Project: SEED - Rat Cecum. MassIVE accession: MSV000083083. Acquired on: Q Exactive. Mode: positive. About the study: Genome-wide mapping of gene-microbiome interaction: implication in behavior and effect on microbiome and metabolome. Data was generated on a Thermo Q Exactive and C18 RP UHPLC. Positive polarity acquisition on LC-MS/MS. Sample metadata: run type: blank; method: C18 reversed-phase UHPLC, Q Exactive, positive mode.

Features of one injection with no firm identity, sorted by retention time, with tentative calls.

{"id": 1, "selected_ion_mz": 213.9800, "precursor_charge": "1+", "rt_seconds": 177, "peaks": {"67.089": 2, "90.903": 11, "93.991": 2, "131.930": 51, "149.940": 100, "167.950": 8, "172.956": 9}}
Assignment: Reads as inorganic or metal-containing ion. (p = 0.80)

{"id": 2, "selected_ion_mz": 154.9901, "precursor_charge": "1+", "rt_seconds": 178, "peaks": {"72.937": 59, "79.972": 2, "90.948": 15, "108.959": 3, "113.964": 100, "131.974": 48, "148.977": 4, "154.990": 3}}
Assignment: Reads as inorganic or metal-containing ion. (p = 0.80)

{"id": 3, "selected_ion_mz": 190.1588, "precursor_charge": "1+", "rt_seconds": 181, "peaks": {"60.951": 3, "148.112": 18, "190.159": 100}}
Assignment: Composition C13H20N+; not identified further. A better scan would help confirm this. (p = 0.98).
Peak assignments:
148.112 C10H14N+
190.159 precursor
Candidates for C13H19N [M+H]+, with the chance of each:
0.04 3,3-dimethyl-6-propan-2-yl-1,2-dihydroindole, CC(C)c1ccc2c(c1)NCC2(C)C
0.04 2-methyl-8-propan-2-yl-1,2,3,4-tetrahydroquinoline, CC1CCc2cccc(C(C)C)c2N1
0.03 3,3-dimethyl-7-propan-2-yl-1,2-dihydroindole, CC(C)c1cccc2c1NCC2(C)C
0.89 other

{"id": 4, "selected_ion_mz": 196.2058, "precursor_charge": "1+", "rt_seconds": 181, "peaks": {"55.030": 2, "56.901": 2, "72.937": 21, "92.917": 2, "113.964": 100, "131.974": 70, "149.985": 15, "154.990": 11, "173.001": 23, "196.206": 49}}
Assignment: Reads as inorganic or metal-containing ion. (p = 0.80)

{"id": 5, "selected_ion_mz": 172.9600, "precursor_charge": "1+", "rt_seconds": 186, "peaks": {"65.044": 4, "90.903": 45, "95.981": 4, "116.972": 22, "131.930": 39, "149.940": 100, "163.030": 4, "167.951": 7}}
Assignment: Reads as inorganic or metal-containing ion. (p = 0.80)

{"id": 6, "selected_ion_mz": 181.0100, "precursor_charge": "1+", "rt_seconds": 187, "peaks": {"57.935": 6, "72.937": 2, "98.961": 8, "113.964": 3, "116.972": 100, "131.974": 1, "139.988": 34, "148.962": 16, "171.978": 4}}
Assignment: Reads as inorganic or metal-containing ion. (p = 0.80)

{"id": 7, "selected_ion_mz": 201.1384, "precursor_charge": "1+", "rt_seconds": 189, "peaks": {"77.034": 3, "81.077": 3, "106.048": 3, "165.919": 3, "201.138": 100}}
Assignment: Best ion formula, uncertain: C13H17N2+.

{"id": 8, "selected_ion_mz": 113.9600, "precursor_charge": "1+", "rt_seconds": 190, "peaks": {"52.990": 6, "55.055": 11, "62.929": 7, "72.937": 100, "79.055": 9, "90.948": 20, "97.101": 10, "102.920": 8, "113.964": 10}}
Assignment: Reads as inorganic or metal-containing ion. (p = 0.80)

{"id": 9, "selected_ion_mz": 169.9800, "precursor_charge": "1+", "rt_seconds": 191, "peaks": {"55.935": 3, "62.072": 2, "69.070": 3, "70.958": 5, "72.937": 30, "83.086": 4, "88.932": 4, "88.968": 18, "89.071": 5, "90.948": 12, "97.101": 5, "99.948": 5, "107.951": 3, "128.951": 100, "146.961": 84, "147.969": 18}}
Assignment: Reads as inorganic or metal-containing ion. (p = 0.80)

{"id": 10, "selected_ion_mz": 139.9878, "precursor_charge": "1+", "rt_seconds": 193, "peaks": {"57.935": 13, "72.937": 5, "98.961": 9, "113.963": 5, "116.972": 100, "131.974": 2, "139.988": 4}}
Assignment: Reads as inorganic or metal-containing ion. (p = 0.80)

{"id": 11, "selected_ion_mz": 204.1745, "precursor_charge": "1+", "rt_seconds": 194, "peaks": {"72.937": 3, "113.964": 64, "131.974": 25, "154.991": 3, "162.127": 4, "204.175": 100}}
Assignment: Best ion formula, uncertain: C14H22N+. A better scan would help confirm this.

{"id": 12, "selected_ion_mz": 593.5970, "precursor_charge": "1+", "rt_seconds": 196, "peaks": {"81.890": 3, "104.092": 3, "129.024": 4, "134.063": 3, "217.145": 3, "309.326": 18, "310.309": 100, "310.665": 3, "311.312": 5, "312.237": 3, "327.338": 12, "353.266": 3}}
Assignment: [M+H]+ of C38H76N2O2; a weak lead is CCCCCCCCCCCCCCCCCC(=O)NCCNC(=O)CCCCCCCCCCCCCCCCC or something close to it. (p = 0.52).
Peak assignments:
309.326 C20H41N2+
310.309 C20H40NO+
327.338 C20H43N2O+
Candidates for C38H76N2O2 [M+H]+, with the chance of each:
0.49 CCCCCCCCCCCCCCCCCC(=O)NCCNC(=O)CCCCCCCCCCCCCCCCC
0.51 other

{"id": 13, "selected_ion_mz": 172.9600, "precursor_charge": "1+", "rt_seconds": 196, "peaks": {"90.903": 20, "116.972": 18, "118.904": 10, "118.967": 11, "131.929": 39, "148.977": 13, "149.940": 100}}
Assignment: Reads as inorganic or metal-containing ion. (p = 0.80)

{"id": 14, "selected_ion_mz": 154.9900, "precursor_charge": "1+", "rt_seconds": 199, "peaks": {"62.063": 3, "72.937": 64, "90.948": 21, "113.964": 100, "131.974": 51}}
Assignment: Reads as inorganic or metal-containing ion. (p = 0.80)

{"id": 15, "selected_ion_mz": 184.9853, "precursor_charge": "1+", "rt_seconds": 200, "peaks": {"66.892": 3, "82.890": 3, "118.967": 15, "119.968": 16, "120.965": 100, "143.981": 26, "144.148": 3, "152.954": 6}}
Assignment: Reads as inorganic or metal-containing ion. (p = 0.80)

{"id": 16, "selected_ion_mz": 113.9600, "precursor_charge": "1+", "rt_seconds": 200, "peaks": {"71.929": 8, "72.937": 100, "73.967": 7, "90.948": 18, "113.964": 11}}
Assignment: Reads as inorganic or metal-containing ion. (p = 0.80)

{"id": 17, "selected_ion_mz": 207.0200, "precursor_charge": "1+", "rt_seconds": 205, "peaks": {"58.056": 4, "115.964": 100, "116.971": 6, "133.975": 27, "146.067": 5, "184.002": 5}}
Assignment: Reads as inorganic or metal-containing ion. (p = 0.80)

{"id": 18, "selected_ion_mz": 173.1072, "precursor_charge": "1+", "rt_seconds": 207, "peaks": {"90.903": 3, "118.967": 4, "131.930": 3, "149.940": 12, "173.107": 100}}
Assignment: Reads as inorganic or metal-containing ion. (p = 0.80)

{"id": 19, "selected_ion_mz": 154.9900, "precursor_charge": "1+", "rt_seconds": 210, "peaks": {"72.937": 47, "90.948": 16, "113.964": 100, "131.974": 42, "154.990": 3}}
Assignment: Reads as inorganic or metal-containing ion. (p = 0.80)

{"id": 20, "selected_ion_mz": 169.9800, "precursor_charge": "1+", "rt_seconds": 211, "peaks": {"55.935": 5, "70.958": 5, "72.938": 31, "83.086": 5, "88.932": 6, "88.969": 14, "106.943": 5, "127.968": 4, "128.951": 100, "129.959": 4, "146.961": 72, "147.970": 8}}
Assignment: Reads as inorganic or metal-containing ion. (p = 0.80)

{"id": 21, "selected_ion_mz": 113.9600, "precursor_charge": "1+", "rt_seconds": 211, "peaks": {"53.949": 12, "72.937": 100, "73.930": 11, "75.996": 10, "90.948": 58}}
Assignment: Reads as inorganic or metal-containing ion. A better scan would help confirm this. (p = 0.78)

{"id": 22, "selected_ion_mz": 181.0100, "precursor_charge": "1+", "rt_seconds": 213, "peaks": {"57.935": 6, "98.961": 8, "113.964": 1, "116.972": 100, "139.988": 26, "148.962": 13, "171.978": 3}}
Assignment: Reads as inorganic or metal-containing ion. (p = 0.80)

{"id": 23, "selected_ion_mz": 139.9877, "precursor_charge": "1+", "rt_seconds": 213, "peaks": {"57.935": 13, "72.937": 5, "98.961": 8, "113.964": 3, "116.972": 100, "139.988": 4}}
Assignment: Reads as inorganic or metal-containing ion. (p = 0.80)

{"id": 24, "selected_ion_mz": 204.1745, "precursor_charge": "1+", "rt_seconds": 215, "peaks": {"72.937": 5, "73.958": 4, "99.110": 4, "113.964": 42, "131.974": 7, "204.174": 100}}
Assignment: Best ion formula, uncertain: C14H22N+.

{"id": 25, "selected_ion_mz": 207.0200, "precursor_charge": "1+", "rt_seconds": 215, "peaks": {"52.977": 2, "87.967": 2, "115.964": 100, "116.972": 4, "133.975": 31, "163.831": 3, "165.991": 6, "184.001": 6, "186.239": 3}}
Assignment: Reads as inorganic or metal-containing ion. A better scan would help confirm this. (p = 0.78)
